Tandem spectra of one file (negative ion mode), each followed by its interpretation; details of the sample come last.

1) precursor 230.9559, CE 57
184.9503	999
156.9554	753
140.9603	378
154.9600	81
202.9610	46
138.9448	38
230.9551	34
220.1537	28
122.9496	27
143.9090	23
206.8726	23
Likely inorganic or metal-containing ion. Estimated probability 0.80. Observed at 11.7 min.

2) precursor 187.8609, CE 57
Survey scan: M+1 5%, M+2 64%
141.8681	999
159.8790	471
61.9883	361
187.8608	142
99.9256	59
Likely inorganic or metal-containing ion. Estimated probability 0.80. Observed at 12.0 min.

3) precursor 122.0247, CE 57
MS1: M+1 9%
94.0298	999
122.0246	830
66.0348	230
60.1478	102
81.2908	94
C6H4NO2-; most likely C6H5NO2 as [M-H]-. No structure assigned. Estimated probability 0.99. Observed at 11.7 min.
Assigned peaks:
- 66.0348 C4H4N-
- 94.0298 C5H4NO-
- 122.0246 C6H4NO2- (precursor)
Chance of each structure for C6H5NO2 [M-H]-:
- 1H-pyrrole-2,5-dicarbaldehyde, O=Cc1ccc(C=O)[nH]1 8%
- 1H-pyrrole-2,4-dicarbaldehyde, O=Cc1c[nH]c(C=O)c1 5%
- none of these 87%

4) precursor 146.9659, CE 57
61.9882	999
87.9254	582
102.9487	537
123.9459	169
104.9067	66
Likely inorganic or metal-containing ion. Estimated probability 0.80. The spectrum may be mixed. Observed at 12.0 min.

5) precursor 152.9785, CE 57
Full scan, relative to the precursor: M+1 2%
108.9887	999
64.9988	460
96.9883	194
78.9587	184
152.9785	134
Likely inorganic or metal-containing ion. A better scan would help confirm this. Estimated probability 0.78. Observed at 11.7 min.

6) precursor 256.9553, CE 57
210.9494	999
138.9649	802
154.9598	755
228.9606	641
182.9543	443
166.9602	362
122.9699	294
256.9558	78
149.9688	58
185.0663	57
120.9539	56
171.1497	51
Likely inorganic or metal-containing ion. Estimated probability 0.80. Observed at 11.6 min.

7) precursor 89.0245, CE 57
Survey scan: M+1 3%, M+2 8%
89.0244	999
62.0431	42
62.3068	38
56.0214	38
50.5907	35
Composition C3H5O3-; not identified further. A better scan would help confirm this. Observed at 12.0 min.

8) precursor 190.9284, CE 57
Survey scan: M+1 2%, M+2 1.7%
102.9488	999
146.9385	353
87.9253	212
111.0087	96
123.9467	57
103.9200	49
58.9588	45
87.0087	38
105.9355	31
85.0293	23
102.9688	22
Likely inorganic or metal-containing ion. Estimated probability 0.80. Observed at 11.8 min.

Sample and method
Instrument: Thermo Q Exactive HF hybrid Orbitrap
Study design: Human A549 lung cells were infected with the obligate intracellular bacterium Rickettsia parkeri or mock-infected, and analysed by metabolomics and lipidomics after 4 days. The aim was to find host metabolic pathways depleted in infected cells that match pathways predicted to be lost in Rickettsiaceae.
Run type: blank
Study: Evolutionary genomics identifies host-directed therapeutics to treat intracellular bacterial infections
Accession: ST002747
